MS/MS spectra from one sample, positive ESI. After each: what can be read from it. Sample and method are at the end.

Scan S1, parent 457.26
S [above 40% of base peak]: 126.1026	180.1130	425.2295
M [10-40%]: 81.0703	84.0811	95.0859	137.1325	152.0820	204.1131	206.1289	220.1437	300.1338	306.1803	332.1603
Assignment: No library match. No formula scored well. Fragments with one fitting formula: 137.1325 C10H17+, 95.0859 C7H11+, 81.0703 C6H9+. tR 3.4 min.

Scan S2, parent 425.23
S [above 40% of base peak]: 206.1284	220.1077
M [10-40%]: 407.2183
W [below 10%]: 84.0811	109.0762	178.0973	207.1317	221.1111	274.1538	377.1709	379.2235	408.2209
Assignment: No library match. No formula scored well. tR 3.4 min.

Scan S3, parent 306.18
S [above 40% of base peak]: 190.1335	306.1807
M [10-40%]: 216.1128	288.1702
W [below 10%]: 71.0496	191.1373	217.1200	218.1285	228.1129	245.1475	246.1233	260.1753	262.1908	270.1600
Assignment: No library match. No formula scored well. tR 3.4 min.

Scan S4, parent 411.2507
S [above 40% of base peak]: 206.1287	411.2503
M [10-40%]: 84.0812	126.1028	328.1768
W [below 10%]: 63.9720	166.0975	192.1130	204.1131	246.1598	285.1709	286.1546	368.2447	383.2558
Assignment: Possibly a dimer of the ion at 206.1287. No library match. No formula scored well. Fragments with one fitting formula: 166.0975 C8H12N3O+, 84.0812 C5H10N+. tR 3.4 min.

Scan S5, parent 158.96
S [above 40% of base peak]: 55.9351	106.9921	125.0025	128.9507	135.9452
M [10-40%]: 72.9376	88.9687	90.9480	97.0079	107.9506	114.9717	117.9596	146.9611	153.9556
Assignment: Reads as inorganic or metal-containing ion. tR 3.4 min.

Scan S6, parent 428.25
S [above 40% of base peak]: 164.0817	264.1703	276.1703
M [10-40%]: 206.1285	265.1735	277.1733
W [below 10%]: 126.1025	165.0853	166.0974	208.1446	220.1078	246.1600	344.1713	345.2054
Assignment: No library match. No formula scored well. Fragments with one fitting formula: 166.0974 C8H12N3O+. tR 3.4 min.

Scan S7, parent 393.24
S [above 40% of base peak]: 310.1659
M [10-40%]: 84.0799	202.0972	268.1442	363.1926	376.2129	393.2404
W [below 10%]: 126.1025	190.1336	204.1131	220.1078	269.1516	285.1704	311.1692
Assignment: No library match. No formula scored well. tR 3.5 min.

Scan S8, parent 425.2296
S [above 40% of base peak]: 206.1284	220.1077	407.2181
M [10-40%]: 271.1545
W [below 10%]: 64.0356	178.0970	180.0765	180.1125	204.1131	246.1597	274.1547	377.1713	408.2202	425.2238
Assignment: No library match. No formula scored well. tR 3.5 min.

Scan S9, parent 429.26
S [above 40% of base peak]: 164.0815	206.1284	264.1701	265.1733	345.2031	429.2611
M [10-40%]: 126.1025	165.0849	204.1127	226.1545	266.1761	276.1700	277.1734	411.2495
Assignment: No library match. No formula scored well. tR 3.5 min.

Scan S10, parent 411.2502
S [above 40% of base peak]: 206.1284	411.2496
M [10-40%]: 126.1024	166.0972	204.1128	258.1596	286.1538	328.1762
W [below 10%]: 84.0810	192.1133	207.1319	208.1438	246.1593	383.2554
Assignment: Possibly a dimer of the ion at 206.1284. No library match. No formula scored well. Fragments with one fitting formula: 166.0972 C8H12N3O+, 84.0810 C5H10N+. tR 3.5 min.

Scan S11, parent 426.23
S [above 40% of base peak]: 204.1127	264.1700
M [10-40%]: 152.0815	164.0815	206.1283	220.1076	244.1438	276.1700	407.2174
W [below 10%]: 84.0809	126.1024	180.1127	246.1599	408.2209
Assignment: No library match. No formula scored well. Fragments with one fitting formula: 152.0815 C7H10N3O+, 84.0809 C5H10N+. tR 3.5 min.

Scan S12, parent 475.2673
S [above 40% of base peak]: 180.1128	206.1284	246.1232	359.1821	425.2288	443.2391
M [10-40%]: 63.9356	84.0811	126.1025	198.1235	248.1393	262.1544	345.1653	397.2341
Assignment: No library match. No formula scored well. Fragments with one fitting formula: 84.0811 C5H10N+. tR 3.5 min.

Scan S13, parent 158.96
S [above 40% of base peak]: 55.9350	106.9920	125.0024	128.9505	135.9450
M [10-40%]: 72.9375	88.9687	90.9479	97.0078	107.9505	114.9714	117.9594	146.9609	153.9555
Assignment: Reads as inorganic or metal-containing ion. tR 3.5 min.

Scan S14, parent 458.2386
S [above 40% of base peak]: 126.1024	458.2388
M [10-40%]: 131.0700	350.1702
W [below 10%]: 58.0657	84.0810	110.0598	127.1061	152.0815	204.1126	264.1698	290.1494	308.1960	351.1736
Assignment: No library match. No formula scored well. Fragments with one fitting formula: 58.0657 C3H8N+. tR 3.5 min.

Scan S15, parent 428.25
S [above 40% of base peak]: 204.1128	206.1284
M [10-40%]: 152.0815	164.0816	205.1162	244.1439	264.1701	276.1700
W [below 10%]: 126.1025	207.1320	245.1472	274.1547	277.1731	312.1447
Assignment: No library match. No formula scored well. Fragments with one fitting formula: 152.0815 C7H10N3O+. tR 3.5 min.

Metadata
Organism or sample type: Euphorbiaceae
Acquired on: Q-Exactive Plus
Preparation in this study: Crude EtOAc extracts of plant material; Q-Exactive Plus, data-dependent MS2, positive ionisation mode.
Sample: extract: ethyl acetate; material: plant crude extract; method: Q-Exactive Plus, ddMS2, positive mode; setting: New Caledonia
Data set: New Caledonian Euphorbiaceae part1
Tags: euphorbiaceae, new-caledonia
